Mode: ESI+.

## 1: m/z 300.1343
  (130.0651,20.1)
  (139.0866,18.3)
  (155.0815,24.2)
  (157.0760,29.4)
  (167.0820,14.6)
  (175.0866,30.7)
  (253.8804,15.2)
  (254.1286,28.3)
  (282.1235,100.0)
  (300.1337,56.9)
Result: [M+H]+ of C16H17N3O3; a weak lead is O=C1C2CC3(O)c4ccccc4NC3N2C(=O)C2CCCN12 or something close to it. Likely class: Indoles and derivatives. Confidence 0.50. Retention time: 3.4 min.
Possible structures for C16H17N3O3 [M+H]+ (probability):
O=C1C2CC3(O)c4ccccc4NC3N2C(=O)C2CCCN12 50%
other 50%
Peaks:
130.0651: C9H8N+
139.0866: C7H11N2O+
155.0815: C7H11N2O2+
157.0760: C10H9N2+
167.0820: C8H11N2O2+
175.0866: C10H11N2O+
254.1286: C15H16N3O+ (loss of CH2O2)
282.1235: C16H16N3O2+ (loss of H2O)
300.1337: C16H18N3O3+ (precursor)

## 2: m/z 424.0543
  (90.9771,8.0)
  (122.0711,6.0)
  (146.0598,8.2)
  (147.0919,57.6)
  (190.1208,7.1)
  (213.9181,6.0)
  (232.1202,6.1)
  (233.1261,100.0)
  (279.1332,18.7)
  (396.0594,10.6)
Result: Neutral losses: CO to 396.0594. By mass alone: 147.0919 C9H11N2+, 122.0711 C6H8N3+. Formula: undetermined. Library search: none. Retention time: 3.5 min.

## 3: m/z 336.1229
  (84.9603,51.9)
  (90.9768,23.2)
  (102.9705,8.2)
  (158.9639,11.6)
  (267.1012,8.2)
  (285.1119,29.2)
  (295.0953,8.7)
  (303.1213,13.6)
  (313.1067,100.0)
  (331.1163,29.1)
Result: Reads as calcium adduct ion (CaC14H22N3O4+). Confidence 0.66. Retention time: 3.5 min.

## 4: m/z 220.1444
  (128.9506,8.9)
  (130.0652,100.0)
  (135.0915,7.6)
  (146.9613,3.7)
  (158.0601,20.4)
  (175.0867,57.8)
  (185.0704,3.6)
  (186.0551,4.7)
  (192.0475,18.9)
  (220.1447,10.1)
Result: C12H18N3O+; most likely C12H17N3O as [M+H]+. No structure assigned. A better scan would help confirm this. Confidence 0.71. Retention time: 3.5 min.
Possible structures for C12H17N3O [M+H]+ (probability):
1-[4-(4-aminophenyl)-1-piperazinyl]ethanone, CC(=O)N1CCN(c2ccc(N)cc2)CC1 10%
other 90%
Peaks:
130.0652: C9H8N+ (loss of C3H10N2O)
135.0915: C8H11N2+ (loss of C4H7NO)
175.0867: C10H11N2O+ (loss of C2H7N)
220.1447: C12H18N3O+ (precursor)

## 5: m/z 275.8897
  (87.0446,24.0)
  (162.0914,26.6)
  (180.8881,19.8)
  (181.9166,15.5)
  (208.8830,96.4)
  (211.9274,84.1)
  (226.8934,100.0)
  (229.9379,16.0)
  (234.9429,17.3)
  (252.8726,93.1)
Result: Likely inorganic or metal-containing ion. Confidence 0.80. Retention time: 3.5 min.

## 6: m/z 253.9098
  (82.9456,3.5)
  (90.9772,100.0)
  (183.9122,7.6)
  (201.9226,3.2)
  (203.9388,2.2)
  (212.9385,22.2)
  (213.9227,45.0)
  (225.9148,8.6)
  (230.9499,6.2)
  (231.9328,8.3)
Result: Likely inorganic or metal-containing ion. Confidence 0.80. Retention time: 3.5 min.

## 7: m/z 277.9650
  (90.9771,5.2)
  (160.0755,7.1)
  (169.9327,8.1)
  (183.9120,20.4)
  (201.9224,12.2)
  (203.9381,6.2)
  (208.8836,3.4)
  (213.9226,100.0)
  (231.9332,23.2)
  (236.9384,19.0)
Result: Likely inorganic or metal-containing ion. Confidence 0.80. Retention time: 3.6 min.

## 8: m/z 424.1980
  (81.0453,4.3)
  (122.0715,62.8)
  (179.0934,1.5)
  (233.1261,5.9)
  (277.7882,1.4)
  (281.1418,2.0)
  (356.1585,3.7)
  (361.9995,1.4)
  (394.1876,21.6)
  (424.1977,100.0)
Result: Tentative composition C22H26N5O4+. Confidence 0.75. Retention time: 3.6 min.
Peaks:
81.0453: C4H5N2+
122.0715: C6H8N3+
394.1876: C21H24N5O3+ (loss of CH2O)
424.1977: C22H26N5O4+ (precursor)

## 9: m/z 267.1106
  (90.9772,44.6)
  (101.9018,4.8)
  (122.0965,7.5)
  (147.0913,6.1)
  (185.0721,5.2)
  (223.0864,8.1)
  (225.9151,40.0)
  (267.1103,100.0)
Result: Tentative composition C14H16N2NaO2+. A better scan would help confirm this. Retention time: 3.6 min.

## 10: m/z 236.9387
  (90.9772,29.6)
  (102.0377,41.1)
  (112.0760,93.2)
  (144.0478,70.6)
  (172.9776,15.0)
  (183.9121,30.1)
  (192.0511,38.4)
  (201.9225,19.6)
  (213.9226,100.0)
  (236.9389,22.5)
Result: Likely inorganic or metal-containing ion. A better scan would help confirm this. Confidence 0.78. Retention time: 3.6 min.

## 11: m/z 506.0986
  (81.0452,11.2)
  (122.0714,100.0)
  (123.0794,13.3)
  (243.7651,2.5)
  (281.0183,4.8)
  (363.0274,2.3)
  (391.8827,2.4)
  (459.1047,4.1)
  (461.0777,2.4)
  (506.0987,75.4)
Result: By mass alone: 122.0714 C6H8N3+, 81.0452 C4H5N2+. Formula: undetermined. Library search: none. Retention time: 3.6 min.

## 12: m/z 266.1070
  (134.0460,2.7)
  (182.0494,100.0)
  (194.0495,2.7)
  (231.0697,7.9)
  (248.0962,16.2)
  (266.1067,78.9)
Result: Likely CSc1nc(NCC=C(C)CO)c2[nH]cnc2n1 (C11H15N5OS, [M+H]+). Likely class: Imidazopyrimidines. Confidence 0.80. Retention time: 3.7 min.
Possible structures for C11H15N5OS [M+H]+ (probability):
CSc1nc(NCC=C(C)CO)c2[nH]cnc2n1 80%
other 20%
Peaks:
182.0494: C6H8N5S+ (*Nc1nc(SC)nc2nc[nH]c12)
231.0697: C11H11N4S+ (loss of H2O + NH3)
248.0962: C11H14N5S+ (loss of H2O)
266.1067: C11H16N5OS+ (precursor)

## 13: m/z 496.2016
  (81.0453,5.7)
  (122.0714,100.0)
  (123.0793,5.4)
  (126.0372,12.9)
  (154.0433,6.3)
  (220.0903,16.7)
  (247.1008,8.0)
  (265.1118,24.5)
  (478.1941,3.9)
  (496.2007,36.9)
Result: By mass alone: 122.0714 C6H8N3+, 81.0453 C4H5N2+. Formula candidates: C25H30N5O4S+ 0.22. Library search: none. Retention time: 3.8 min.

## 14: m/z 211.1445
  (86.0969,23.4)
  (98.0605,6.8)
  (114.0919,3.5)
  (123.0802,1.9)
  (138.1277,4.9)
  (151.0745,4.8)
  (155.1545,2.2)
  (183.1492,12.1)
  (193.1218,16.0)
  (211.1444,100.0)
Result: [M+H]+ of C11H18N2O2; a weak lead is Cyclo(proline-leucine), CC(C)CC1NC(=O)C2CCCN2C1=O or something close to it. Likely class: Carboxylic acids and derivatives. Confidence 0.62. Retention time: 3.8 min.
Possible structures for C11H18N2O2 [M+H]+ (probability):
Cyclo(proline-leucine), CC(C)CC1NC(=O)C2CCCN2C1=O 22%
CCCCC1NC(=O)C2CCCN2C1=O 6%
other 72%
Peaks:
86.0969: C5H12N+
98.0605: C5H8NO+
114.0919: C6H12NO+ (loss of C5H7NO)
123.0802: C8H11O+ (loss of C3H8N2O)
138.1277: C9H16N+ (loss of C2H3NO2)
155.1545: C9H19N2+ (loss of C2O2)
183.1492: C10H19N2O+ (loss of CO)
211.1444: C11H19N2O2+ (precursor)

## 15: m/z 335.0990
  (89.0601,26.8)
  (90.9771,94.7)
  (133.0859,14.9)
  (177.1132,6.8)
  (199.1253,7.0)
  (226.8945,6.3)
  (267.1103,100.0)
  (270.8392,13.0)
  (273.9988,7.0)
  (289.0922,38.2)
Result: By mass alone: 133.0859 C6H13O3+, 89.0601 C4H9O2+. Formula: undetermined. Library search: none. Retention time: 3.8 min.

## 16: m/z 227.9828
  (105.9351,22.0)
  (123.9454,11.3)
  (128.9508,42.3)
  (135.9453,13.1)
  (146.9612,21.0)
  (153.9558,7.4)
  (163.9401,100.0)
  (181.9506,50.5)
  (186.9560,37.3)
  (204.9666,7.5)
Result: Likely inorganic or metal-containing ion. Confidence 0.80. Retention time: 3.8 min.

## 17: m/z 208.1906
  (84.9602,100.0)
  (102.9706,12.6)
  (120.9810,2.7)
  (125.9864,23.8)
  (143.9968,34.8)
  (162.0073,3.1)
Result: Tentative composition C10H26NO3+. This spectrum alone may not be enough to confirm it. Much of the strong signal is not assigned to this ion. Retention time: 3.8 min.

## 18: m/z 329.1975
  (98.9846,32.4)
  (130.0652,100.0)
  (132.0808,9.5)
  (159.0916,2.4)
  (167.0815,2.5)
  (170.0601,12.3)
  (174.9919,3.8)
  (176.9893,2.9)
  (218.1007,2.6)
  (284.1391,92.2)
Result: Neutral losses: C2H7N to 284.1391. By mass alone: 132.0808 C9H10N+, 130.0652 C9H8N+. Formula: undetermined. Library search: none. Retention time: 4.0 min.

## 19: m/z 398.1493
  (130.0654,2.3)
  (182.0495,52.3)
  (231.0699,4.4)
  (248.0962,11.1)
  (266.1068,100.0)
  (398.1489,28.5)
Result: Likely 2-Methylthioribosyl-trans-zeatin, CSc1nc(NCC=C(C)CO)c2ncn(C3OC(CO)C(O)C3O)c2n1 (C16H23N5O5S, [M+H]+). Confidence 0.71. Retention time: 4.0 min.
Possible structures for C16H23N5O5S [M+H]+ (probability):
2-Methylthioribosyl-trans-zeatin, CSc1nc(NCC=C(C)CO)c2ncn(C3OC(CO)C(O)C3O)c2n1 71%
other 29%
Peaks:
182.0495: C6H8N5S+
231.0699: C11H11N4S+
266.1068: C11H16N5OS+ (*n1cnc2c(NCC=C(C)CO)nc(SC)nc21)
398.1489: C16H24N5O5S+ (precursor)

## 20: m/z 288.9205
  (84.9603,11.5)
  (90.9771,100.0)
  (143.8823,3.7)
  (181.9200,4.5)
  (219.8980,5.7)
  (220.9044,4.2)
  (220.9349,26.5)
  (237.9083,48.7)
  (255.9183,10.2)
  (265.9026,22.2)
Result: Likely inorganic or metal-containing ion. Confidence 0.80. Retention time: 4.0 min.

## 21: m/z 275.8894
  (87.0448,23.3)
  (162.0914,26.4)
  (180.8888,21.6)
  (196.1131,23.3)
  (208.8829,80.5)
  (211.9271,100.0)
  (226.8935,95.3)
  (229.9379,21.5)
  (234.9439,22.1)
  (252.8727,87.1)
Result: Likely inorganic or metal-containing ion. Confidence 0.80. Retention time: 4.1 min.

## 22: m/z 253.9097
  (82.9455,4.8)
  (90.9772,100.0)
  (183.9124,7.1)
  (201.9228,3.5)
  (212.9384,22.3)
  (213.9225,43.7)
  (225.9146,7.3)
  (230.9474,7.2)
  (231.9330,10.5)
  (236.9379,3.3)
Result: Likely inorganic or metal-containing ion. Confidence 0.80. Retention time: 4.1 min.

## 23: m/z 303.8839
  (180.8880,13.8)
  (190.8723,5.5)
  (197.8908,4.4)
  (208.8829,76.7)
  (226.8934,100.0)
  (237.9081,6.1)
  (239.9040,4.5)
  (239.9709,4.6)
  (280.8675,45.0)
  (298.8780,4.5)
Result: Likely inorganic or metal-containing ion. Confidence 0.80. Retention time: 4.1 min.

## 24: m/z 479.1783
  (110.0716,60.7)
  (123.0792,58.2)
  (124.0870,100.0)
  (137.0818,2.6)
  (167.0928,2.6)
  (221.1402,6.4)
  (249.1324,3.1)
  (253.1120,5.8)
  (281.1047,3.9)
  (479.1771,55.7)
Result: By mass alone: 124.0870 C6H10N3+, 110.0716 C5H8N3+. Formula: undetermined. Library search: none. Retention time: 4.1 min.

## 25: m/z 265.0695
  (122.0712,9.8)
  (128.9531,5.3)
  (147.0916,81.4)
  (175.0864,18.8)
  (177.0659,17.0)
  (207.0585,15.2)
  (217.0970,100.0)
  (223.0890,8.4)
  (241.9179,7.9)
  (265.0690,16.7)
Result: The ion is C12H10N4NaO2+. Another ion of the same compound would help confirm this. Much of the strong signal is not assigned to this ion. Retention time: 4.2 min.

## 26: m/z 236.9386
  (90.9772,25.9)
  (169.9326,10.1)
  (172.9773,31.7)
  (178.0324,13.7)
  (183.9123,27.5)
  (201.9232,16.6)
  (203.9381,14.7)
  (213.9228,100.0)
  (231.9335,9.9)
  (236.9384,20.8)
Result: Likely inorganic or metal-containing ion. Confidence 0.80. Retention time: 4.2 min.

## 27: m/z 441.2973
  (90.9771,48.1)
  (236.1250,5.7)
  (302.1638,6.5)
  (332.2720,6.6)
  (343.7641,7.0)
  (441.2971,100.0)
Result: Tentative composition C26H42NaO4+. Another ion of the same compound would help confirm this. Retention time: 4.2 min.

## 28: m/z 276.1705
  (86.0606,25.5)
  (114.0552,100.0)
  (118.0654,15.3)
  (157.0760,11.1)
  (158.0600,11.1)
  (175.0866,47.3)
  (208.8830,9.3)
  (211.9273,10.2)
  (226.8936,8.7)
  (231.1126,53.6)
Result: Tentative composition C15H22N3O2+. Confidence 0.51. Retention time: 4.3 min.
Peaks:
86.0606: C4H8NO+
114.0552: C5H8NO2+
118.0654: C8H8N+
157.0760: C10H9N2+
158.0600: C10H8NO+
175.0866: C10H11N2O+
231.1126: C13H15N2O2+ (loss of C2H7N)

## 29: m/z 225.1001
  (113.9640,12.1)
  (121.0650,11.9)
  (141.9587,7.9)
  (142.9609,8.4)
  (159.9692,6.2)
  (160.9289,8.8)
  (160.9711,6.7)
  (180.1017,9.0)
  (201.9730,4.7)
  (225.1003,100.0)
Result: By mass alone: 121.0650 C8H9O+. Formula: undetermined. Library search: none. Retention time: 4.3 min.

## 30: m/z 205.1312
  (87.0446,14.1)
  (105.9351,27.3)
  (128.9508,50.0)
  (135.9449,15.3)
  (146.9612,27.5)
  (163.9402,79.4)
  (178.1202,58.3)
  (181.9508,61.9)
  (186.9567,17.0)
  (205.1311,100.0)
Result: Likely inorganic or metal-containing ion. A better scan would help confirm this. Confidence 0.78. Retention time: 4.5 min.

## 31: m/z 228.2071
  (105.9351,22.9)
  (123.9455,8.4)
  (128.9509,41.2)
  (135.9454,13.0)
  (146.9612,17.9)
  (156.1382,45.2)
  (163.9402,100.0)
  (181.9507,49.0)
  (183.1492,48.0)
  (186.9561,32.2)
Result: Likely inorganic or metal-containing ion. Confidence 0.80. Retention time: 4.5 min.

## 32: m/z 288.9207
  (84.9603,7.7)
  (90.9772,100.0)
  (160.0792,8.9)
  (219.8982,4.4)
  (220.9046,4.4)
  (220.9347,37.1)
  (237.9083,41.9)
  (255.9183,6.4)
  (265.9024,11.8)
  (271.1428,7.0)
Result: Likely inorganic or metal-containing ion. Confidence 0.80. Retention time: 4.5 min.

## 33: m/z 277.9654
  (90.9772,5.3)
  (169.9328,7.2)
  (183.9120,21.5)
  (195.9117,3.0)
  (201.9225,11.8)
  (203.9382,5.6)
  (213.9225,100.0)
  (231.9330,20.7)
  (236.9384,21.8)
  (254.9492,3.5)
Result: Likely inorganic or metal-containing ion. Confidence 0.80. Retention time: 4.6 min.

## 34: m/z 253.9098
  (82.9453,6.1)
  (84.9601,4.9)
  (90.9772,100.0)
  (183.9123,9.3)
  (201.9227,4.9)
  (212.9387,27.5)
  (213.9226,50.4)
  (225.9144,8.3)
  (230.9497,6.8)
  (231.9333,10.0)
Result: Likely inorganic or metal-containing ion. Confidence 0.80. Retention time: 4.6 min.

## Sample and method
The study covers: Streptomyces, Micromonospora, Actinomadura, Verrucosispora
MS platform: Q Exactive
Preparation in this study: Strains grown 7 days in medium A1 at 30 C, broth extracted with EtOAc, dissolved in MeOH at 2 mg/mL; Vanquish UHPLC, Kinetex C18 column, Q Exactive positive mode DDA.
Time: 7 days
Method: Q Exactive, C18, positive mode
Material: bacterial culture crude extract
Strain: PTE-067
Extract: ethyl acetate
Medium: medium A1
Study: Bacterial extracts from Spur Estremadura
